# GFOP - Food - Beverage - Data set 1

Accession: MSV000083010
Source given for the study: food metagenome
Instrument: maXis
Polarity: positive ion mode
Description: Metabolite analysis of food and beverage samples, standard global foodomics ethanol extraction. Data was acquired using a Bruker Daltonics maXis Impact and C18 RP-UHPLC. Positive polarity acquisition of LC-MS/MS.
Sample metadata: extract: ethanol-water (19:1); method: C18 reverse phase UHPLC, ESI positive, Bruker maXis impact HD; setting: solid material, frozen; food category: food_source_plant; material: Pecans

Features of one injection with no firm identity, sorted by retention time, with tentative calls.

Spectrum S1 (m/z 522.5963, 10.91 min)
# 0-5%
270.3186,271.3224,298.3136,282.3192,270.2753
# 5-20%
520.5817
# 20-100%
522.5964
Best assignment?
Ion formula C36H76N+; adduct and structure open. This scan alone may not settle the call.

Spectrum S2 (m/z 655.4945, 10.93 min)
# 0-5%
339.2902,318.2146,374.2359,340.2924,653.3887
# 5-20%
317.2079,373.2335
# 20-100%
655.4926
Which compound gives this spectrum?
Ion formula probably C39H68NaO6+.
Fragment ions: 655.4926 = precursor; 373.2335 = C21H34NaO4+; 339.2902 = C21H39O3+; 317.2079 = C18H30NaO3+

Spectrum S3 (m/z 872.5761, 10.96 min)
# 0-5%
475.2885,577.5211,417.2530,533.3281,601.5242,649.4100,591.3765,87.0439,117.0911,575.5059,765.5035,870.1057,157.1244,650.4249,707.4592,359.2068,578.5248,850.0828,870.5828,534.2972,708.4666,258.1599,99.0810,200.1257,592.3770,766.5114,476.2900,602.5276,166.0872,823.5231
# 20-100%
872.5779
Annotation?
Ion formula probably C50H83NO9P+. This scan alone may not settle the call.
Fragment ions: 872.5779 = precursor; 823.5231 = C49H76O8P+ (CH7NO lost); 766.5114 = C43H75O9P+•; 765.5035 = C43H74O9P+; 708.4666 = C47H65O3P+•; 577.5211 = C37H69O4+; 575.5059 = C37H67O4+; 534.2972 = C29H45NO6P+; 417.2530 = C25H38O3P+; 258.1599 = C17H22O2+•; 166.0872 = C9H12NO2+; 117.0911 = C6H13O2+; 99.0810 = C6H11O+; 87.0439 = C4H7O2+

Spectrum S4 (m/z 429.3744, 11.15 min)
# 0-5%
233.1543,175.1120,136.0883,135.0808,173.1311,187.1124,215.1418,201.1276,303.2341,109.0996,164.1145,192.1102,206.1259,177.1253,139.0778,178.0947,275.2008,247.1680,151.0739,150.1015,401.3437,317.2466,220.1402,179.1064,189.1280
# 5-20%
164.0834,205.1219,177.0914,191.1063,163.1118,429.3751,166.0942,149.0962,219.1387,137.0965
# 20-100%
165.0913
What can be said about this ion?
Likely formula C29H48O2 ([M+H]+, ion C29H49O2+). Likely class: Prenol lipids.
Fragment ions: 429.3751 = precursor; 219.1387 = C14H19O2+; 205.1219 = C13H17O2+; 191.1063 = C12H15O2+; 177.0914 = C11H13O2+; 165.0913 = C10H13O2+; 164.0834 = C10H12O2+•; 163.1118 = C11H15O+; 149.0962 = C10H13O+; 137.0965 = C9H13O+
Structure candidates for C29H48O2 [M+H]+, most likely first: C=C(C)CCCC(C)CCCC(C)CCCC1(C)CCc2c(C)c(O)c(C)c(C)c2O1: 0.30; C=C(C)C(CCC(C)CCCC(C)C)CCC1(C)CCc2c(C)c(O)c(C)c(C)c2O1: 0.03; none of these: 0.67

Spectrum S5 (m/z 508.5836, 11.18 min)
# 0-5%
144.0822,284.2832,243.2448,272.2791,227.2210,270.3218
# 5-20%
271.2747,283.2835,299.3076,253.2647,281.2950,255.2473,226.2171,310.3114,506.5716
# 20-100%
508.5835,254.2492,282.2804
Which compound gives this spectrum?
Ion formula C35H74N+; adduct and structure open. This scan alone may not settle the call. Some main peaks are unassigned, so the spectrum may be mixed.

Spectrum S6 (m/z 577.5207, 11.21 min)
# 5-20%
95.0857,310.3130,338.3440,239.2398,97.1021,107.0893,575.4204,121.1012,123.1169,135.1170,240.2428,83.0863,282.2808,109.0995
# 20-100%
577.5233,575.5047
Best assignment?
Ion formula C37H69O4+; adduct and structure open.

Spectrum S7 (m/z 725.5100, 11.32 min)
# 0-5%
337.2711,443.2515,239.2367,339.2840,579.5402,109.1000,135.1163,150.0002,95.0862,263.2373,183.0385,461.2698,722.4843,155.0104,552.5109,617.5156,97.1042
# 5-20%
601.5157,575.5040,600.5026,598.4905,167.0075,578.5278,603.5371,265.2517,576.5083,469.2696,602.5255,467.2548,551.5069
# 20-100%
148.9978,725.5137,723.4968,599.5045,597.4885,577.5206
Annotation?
Likely formula C39H75O8P ([M+Na]+, ion C39H75NaO8P+). Likely class: Glycerophospholipids.
Fragment ions: 725.5137 = precursor; 603.5371 = C37H72NaO4+; 601.5157 = C37H70NaO4+; 599.5045 = C37H68NaO4+; 551.5069 = C35H67O4+; 469.2696 = C23H43NaO6P+; 467.2548 = C23H41NaO6P+; 167.0075 = C2H9NaO5P+; 148.9978 = C2H7NaO4P+
Structure candidates for C39H75O8P [M+Na]+, most likely first: 1-palmitoyl-2-oleoyl-glycero-3-phosphoethanol, CCCCCCCCC=CCCCCCCCC(=O)OC(COC(=O)CCCCCCCCCCCCCCC)COP(=O)(O)OCC: 0.30; CCCCCCCCC=CCCCCCCCC(=O)OCC(COP(=O)(O)OCC)OC(=O)CCCCCCCCCCCCCCC: 0.11; none of these: 0.59

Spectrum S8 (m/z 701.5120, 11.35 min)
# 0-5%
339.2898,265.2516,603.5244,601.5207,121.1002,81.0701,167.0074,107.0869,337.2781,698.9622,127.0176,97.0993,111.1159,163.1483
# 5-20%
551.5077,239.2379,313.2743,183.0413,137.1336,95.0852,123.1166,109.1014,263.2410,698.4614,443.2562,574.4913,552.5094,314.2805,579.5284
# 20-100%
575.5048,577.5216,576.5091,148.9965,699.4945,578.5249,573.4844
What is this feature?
Tentatively CCCCCC=CCC=CCCCCCCCC(=O)OCC(COP(=O)(O)OCC)OC(=O)CCCCCCCCCCCCCCC or a related isomer (C39H73O8P, [M+H]+). Likely class: Glycerophospholipids.
Fragment ions: 601.5207 = C39H69O4+ (H5O4P lost); 577.5216 = C37H69O4+; 575.5048 = C37H67O4+; 551.5077 = C35H67O4+; 443.2562 = C23H40O6P+; 339.2898 = C21H39O3+; 313.2743 = C19H37O3+; 265.2516 = C18H33O+; 239.2379 = C16H31O+; 183.0413 = C5H12O5P+; 137.1336 = C10H17+; 123.1166 = C9H15+; 121.1002 = C9H13+; 109.1014 = C8H13+; 95.0852 = C7H11+; 81.0701 = C6H9+
Structure candidates for C39H73O8P [M+H]+, most likely first: 1-palmitoyl-2-linoleoyl-glycero-3-phosphoethanol, CCCCCC=CCC=CCCCCCCCC(=O)OC(COC(=O)CCCCCCCCCCCCCCC)COP(=O)(O)OCC: 0.30; CCCCCC=CCC=CCCCCCCCC(=O)OCC(COP(=O)(O)OCC)OC(=O)CCCCCCCCCCCCCCC: 0.14; none of these: 0.56

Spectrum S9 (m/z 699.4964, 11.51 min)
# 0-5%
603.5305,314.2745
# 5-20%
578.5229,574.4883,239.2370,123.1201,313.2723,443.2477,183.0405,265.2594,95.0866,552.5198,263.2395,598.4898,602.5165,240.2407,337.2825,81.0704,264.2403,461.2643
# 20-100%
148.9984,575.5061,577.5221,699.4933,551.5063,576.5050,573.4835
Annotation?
Ion formula probably C37H73NaO8P+. This scan alone may not settle the call.
Fragment ions: 699.4933 = precursor; 603.5305 = C37H72NaO4+ (HO4P lost); 573.4835 = C35H66NaO4+; 551.5063 = C35H67O4+; 313.2723 = C19H37O3+; 239.2370 = C16H31O+; 148.9984 = C2H7NaO4P+; 95.0866 = C7H11+; 81.0704 = C6H9+
Structure candidates for C37H73O8P [M+Na]+, most likely first: 1,2-dipalmitoyl-glycero-3-phosphoethanol, CCCCCCCCCCCCCCCC(=O)OCC(COP(=O)(O)OCC)OC(=O)CCCCCCCCCCCCCCC: 0.22; CCCCCCCCCCCCCCCC(=O)OCC(COP(=O)(OC)OC)OC(=O)CCCCCCCCCCCCCCC: 0.08; CCCCCCCCCCCCCCCC(=O)OCC(COP(=O)(O)CCO)OC(=O)CCCCCCCCCCCCCCC: 0.07; none of these: 0.63

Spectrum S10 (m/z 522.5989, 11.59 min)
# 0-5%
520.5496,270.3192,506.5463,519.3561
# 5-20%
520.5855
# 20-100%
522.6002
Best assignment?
Ion formula C36H76N+; adduct and structure open.

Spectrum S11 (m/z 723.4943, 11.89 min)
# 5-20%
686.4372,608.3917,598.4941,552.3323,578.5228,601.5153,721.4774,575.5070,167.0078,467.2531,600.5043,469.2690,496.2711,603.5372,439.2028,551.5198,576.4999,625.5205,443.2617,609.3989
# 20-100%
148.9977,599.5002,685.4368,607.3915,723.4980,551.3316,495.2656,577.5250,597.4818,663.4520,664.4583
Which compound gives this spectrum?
Ion formula probably C41H72O8P+. Another ion of the same compound would help confirm this. Some main peaks are unassigned, so the spectrum may be mixed.

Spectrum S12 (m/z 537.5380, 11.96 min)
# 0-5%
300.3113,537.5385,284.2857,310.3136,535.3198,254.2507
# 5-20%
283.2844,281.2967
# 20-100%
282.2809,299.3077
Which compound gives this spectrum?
Tentatively N-[2-(hexadecanoylamino)ethyl]hexadecanamide, CCCCCCCCCCCCCCCC(=O)NCCNC(=O)CCCCCCCCCCCCCCC or a related isomer (C34H68N2O2, [M+H]+). Likely class: Fatty Acyls.
Fragment ions: 537.5385 = precursor; 299.3077 = C18H39N2O+; 282.2809 = C18H36NO+; 281.2967 = C18H37N2+
Structure candidates for C34H68N2O2 [M+H]+, most likely first: N-[2-(hexadecanoylamino)ethyl]hexadecanamide, CCCCCCCCCCCCCCCC(=O)NCCNC(=O)CCCCCCCCCCCCCCC: 0.68; none of these: 0.32

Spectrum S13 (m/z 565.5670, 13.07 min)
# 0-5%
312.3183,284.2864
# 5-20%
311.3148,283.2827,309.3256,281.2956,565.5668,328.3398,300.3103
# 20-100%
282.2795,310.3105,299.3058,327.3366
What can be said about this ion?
Tentatively N-[2-(hexadecanoylamino)ethyl]octadecanamide, CCCCCCCCCCCCCCCCCC(=O)NCCNC(=O)CCCCCCCCCCCCCCC or a related isomer (C36H72N2O2, [M+H]+). Likely class: Fatty Acyls.
Fragment ions: 565.5668 = precursor; 327.3366 = C20H43N2O+; 310.3105 = C20H40NO+; 309.3256 = C20H41N2+; 299.3058 = C18H39N2O+; 282.2795 = C18H36NO+; 281.2956 = C18H37N2+
Structure candidates for C36H72N2O2 [M+H]+, most likely first: N-[2-(hexadecanoylamino)ethyl]octadecanamide, CCCCCCCCCCCCCCCCCC(=O)NCCNC(=O)CCCCCCCCCCCCCCC: 0.64; none of these: 0.36

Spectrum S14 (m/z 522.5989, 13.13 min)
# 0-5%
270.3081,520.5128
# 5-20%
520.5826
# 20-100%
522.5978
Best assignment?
Ion formula C36H76N+; adduct and structure open.

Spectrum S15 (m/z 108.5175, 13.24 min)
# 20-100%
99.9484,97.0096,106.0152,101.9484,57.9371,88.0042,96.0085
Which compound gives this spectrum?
Likely inorganic or metal-containing ion. This scan alone may not settle the call.

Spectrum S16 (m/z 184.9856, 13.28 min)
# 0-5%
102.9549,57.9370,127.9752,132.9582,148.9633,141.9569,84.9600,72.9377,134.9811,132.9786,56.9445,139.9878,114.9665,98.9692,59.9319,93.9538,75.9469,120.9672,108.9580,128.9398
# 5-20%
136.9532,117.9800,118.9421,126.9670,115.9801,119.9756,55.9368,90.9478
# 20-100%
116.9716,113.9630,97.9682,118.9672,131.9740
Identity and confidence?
Likely inorganic or metal-containing ion.

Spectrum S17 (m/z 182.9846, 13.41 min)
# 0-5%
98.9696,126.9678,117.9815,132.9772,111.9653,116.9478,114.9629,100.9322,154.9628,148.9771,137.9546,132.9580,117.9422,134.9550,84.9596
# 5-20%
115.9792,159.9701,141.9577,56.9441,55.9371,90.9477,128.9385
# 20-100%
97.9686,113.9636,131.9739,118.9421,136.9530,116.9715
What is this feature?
Likely inorganic or metal-containing ion.
